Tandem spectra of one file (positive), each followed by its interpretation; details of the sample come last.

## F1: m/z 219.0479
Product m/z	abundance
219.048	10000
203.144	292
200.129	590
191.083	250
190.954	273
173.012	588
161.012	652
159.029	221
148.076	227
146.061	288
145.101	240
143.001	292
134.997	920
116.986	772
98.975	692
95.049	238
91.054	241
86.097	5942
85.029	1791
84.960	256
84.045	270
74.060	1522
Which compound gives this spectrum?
No annotation. Retention 1.5 min.

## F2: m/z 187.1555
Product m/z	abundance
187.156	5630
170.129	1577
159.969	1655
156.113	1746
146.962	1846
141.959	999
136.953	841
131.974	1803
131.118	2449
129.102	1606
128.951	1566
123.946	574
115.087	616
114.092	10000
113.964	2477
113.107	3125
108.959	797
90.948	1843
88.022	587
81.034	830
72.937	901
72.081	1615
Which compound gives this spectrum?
Ion C8H19N4O+, likely [M+H]+ of C8H18N4O; structure open. Retention 1.8 min.
Assigned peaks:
72.081 C4H10N+
81.034 C5H5O+
113.107 C6H13N2+
114.092 C6H12NO+
115.087 C5H11N2O+
129.102 C6H13N2O+
131.118 C6H15N2O+
156.113 C7H14N3O+
170.129 C8H16N3O+
187.156 C8H19N4O+ precursor
Possible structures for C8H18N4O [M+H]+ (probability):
CN=C(N)NCCCCNC(C)=O (in silico) (13%)
other (87%)

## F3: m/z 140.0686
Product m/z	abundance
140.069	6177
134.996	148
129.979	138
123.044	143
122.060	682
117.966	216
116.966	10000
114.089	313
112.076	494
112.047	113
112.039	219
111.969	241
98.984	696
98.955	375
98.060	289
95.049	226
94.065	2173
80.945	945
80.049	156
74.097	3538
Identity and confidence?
Likely inorganic or metal-containing ion. A better scan would help confirm this. Retention 4.5 min.

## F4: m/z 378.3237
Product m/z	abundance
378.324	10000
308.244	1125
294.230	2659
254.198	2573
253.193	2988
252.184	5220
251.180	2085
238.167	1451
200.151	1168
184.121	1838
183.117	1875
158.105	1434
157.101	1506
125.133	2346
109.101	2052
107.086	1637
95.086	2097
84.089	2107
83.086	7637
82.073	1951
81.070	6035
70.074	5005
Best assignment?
Ion formula probably C28H41+. What was isolated is the M+1 isotope of that ion. Retention 11.4 min.

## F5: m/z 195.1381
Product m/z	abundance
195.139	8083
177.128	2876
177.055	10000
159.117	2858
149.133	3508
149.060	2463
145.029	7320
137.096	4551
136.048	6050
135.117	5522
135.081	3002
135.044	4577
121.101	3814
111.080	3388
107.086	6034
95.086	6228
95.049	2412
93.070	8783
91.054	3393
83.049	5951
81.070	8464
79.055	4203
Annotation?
Composition C12H19O2+; not identified further. Retention 11.4 min.
Assigned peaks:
79.055 C6H7+
81.070 C6H9+
83.049 C5H7O+
91.054 C7H7+
93.070 C7H9+
95.049 C6H7O+
95.086 C7H11+
107.086 C8H11+
111.080 C7H11O+
121.101 C9H13+
135.081 C9H11O+
135.117 C10H15+
137.096 C9H13O+
149.133 C11H17+
159.117 C12H15+
177.128 C12H17O+
195.139 C12H19O2+ precursor

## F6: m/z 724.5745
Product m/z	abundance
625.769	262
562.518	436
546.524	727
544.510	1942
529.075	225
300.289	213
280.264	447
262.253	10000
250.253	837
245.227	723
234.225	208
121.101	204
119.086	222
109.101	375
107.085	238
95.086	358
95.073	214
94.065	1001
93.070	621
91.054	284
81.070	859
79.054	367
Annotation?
Probably HexCer 36:3;O2, C42H77NO8, as [M+H]+. Retention 14.3 min.
Assigned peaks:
81.070 C6H9+
93.070 C7H9+
94.065 C6H8N+
245.227 C18H29+
250.253 C17H32N+
262.253 C18H32N+
280.264 C18H34NO+
544.510 C36H66NO2+
546.524 C36H68NO2+
562.518 C36H68NO3+

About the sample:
Acquired on: Q Exactive
Preparation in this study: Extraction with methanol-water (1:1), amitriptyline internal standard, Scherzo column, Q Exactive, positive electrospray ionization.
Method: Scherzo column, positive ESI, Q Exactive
Run type: pooled QC
Title: Tomato Endophyte Positive Mode
MassIVE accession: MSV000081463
